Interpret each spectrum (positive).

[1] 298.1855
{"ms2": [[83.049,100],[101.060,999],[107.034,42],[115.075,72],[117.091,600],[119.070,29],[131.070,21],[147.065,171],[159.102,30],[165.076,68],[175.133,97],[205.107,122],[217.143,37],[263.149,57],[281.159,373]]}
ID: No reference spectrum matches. No formula scored well. Small ions: 165.076 C6H13O5+, 117.091 C6H13O2+, 115.075 C6H11O2+, 101.060 C5H9O2+, 83.049 C5H7O+. Elutes at 228 s.

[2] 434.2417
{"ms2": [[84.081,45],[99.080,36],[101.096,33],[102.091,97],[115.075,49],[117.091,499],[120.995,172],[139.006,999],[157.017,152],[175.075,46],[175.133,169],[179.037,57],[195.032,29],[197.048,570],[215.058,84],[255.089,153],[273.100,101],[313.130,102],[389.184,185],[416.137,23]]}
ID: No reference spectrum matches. No formula scored well. Small ions: 117.091 C6H13O2+, 102.091 C5H12NO+. Elutes at 239 s.

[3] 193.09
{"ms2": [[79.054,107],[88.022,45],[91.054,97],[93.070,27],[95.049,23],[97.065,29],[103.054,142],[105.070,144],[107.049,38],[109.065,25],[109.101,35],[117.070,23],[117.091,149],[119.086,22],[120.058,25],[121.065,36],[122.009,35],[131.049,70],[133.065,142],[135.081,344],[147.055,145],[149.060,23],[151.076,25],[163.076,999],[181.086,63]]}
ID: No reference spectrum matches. No formula scored well. Small ions: 117.091 C6H13O2+. Elutes at 231 s.

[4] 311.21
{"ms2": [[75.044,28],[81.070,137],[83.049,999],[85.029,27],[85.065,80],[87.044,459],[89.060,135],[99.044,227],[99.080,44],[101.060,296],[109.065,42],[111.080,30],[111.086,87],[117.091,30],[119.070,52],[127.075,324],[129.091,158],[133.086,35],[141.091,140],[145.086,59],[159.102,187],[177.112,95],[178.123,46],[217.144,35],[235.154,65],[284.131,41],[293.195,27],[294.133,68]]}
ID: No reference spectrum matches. No formula scored well. Small ions: 119.070 C5H11O3+, 101.060 C5H9O2+, 99.044 C5H7O2+, 89.060 C4H9O2+, 87.044 C4H7O2+, 85.065 C5H9O+, 83.049 C5H7O+, 81.070 C6H9+. Elutes at 231 s.

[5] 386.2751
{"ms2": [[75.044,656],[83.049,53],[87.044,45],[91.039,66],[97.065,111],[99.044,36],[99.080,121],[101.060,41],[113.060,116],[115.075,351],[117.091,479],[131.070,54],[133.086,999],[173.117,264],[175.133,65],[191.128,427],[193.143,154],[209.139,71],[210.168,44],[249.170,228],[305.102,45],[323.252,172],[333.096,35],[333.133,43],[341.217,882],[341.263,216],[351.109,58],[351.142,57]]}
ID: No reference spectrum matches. No formula scored well. Small ions: 173.117 C9H17O3+, 133.086 C6H13O3+, 131.070 C6H11O3+, 117.091 C6H13O2+, 115.075 C6H11O2+, 113.060 C6H9O2+, 99.080 C6H11O+, 97.065 C6H9O+, 91.039 C3H7O3+, 83.049 C5H7O+, 75.044 C3H7O2+. Often a marker: 133.086 (polyethylene glycol unit); isomers are possible. Elutes at 227 s.

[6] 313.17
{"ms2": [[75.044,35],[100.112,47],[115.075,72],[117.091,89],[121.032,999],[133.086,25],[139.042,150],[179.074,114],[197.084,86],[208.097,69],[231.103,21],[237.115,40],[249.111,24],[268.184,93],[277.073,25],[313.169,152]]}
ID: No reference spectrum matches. No formula scored well. Elutes at 228 s.

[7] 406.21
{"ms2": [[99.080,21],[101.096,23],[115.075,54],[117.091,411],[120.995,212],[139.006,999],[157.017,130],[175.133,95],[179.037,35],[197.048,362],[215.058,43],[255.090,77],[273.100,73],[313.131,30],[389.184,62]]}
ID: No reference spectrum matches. No formula scored well. Small ions: 117.091 C6H13O2+, 115.075 C6H11O2+. Elutes at 234 s.

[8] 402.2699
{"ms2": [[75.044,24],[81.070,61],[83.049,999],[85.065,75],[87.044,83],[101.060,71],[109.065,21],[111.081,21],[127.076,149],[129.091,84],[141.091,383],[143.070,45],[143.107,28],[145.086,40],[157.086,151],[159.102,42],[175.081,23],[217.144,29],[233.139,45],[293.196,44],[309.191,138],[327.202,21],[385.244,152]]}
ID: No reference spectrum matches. No formula scored well. Small ions: 157.086 C8H13O3+, 141.091 C8H13O2+, 129.091 C7H13O2+, 127.076 C7H11O2+, 101.060 C5H9O2+, 87.044 C4H7O2+, 85.065 C5H9O+, 83.049 C5H7O+, 81.070 C6H9+. Elutes at 237 s.

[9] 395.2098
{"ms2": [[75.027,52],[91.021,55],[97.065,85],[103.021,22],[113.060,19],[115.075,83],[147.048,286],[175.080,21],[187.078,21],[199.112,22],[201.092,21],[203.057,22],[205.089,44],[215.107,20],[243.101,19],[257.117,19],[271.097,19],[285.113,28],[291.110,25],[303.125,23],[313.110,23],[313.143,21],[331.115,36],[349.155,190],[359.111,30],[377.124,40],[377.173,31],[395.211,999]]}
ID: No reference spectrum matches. No formula scored well. Small ions: 115.075 C6H11O2+, 113.060 C6H9O2+, 97.065 C6H9O+. Elutes at 240 s.

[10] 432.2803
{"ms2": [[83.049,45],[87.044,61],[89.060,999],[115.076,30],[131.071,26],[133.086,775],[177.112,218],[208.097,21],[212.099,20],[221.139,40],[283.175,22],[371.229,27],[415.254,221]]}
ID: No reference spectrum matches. No formula scored well. Small ions: 133.086 C6H13O3+, 89.060 C4H9O2+, 87.044 C4H7O2+. Often a marker: 133.086 (polyethylene glycol unit), 89.060 (polyethylene glycol unit); isomers are possible. Elutes at 235 s.

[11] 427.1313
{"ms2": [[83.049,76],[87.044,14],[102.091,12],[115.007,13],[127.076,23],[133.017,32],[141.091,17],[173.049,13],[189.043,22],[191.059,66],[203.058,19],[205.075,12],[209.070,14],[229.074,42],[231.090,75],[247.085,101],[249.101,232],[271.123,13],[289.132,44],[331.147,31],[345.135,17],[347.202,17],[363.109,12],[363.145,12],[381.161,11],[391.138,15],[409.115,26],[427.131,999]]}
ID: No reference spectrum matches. No formula scored well. Small ions: 141.091 C8H13O2+, 127.076 C7H11O2+, 102.091 C5H12NO+, 87.044 C4H7O2+, 83.049 C5H7O+. Elutes at 237 s.

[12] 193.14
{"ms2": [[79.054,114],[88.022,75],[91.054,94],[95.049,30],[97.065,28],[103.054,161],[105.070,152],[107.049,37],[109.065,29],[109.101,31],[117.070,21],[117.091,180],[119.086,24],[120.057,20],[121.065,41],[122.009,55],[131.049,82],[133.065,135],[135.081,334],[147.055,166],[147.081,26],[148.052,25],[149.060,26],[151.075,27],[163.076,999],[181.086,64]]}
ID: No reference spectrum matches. No formula scored well. Elutes at 231 s.

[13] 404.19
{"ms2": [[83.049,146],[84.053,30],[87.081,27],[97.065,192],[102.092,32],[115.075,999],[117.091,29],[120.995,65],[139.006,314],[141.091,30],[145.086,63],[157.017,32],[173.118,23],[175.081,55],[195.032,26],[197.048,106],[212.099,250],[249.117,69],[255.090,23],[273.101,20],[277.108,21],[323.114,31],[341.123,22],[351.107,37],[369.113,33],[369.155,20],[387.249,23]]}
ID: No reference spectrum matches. No formula scored well. Small ions: 145.086 C7H13O3+, 115.075 C6H11O2+, 97.065 C6H9O+, 83.049 C5H7O+. Elutes at 236 s.

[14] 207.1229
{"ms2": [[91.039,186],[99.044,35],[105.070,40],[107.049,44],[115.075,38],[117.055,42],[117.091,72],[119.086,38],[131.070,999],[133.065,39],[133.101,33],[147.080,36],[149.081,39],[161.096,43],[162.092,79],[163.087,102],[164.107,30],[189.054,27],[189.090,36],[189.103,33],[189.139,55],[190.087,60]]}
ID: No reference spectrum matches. No formula scored well. Small ions: 131.070 C6H11O3+, 117.091 C6H13O2+, 91.039 C3H7O3+. Elutes at 231 s.

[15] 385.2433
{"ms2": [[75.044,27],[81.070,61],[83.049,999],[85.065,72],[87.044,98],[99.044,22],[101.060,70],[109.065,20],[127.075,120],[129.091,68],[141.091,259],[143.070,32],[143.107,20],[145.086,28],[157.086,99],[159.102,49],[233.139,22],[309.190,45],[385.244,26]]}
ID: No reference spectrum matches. No formula scored well. Small ions: 157.086 C8H13O3+, 141.091 C8H13O2+, 129.091 C7H13O2+, 127.075 C7H11O2+, 101.060 C5H9O2+, 87.044 C4H7O2+, 85.065 C5H9O+, 83.049 C5H7O+, 81.070 C6H9+. Elutes at 237 s.

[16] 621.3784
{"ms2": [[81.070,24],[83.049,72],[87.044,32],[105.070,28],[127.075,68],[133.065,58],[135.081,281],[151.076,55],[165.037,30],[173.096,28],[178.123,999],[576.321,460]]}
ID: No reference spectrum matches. No formula scored well. Small ions: 151.076 C9H11O2+, 135.081 C9H11O+, 127.075 C7H11O2+, 83.049 C5H7O+. Elutes at 229 s.

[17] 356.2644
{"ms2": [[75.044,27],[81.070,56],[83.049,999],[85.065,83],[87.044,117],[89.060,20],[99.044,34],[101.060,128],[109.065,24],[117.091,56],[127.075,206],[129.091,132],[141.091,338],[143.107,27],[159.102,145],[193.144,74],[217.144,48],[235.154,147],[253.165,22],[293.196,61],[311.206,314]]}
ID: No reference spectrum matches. No formula scored well. Small ions: 141.091 C8H13O2+, 129.091 C7H13O2+, 127.075 C7H11O2+, 117.091 C6H13O2+, 101.060 C5H9O2+, 87.044 C4H7O2+, 85.065 C5H9O+, 83.049 C5H7O+, 81.070 C6H9+. Elutes at 236 s.

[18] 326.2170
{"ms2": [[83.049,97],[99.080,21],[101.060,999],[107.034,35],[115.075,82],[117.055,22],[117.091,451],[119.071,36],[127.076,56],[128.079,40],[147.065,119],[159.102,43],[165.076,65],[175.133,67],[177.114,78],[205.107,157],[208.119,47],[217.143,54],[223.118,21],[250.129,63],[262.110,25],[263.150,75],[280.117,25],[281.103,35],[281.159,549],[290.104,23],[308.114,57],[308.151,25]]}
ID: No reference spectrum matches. No formula scored well. Small ions: 127.076 C7H11O2+, 117.091 C6H13O2+, 115.075 C6H11O2+, 101.060 C5H9O2+, 83.049 C5H7O+. Elutes at 234 s.

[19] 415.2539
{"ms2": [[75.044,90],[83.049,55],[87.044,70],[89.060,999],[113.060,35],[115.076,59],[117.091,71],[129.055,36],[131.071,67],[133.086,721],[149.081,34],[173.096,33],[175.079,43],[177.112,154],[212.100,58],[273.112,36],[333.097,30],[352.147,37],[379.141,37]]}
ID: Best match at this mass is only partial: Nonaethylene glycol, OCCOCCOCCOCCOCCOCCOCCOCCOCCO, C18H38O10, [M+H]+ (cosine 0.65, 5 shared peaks). No formula scored well. Small ions: 133.086 C6H13O3+, 131.071 C6H11O3+, 117.091 C6H13O2+, 115.076 C6H11O2+, 89.060 C4H9O2+, 87.044 C4H7O2+, 83.049 C5H7O+, 75.044 C3H7O2+. Often a marker: 133.086 (polyethylene glycol unit), 89.060 (polyethylene glycol unit); isomers are possible. Elutes at 235 s.

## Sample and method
Source given for the study: environmental samples
Acquired on: Q Exactive
Preparation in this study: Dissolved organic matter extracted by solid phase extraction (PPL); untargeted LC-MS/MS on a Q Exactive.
Sample metadata: material: coral reef dissolved organic matter (PPL extract); extract: solid phase extraction PPL; setting: coral reef incubation experiment
Project: Coral reef DOM - REACTOME Hawaii 2017
Tags: Coral, Incubation, Marine DOM
Accession: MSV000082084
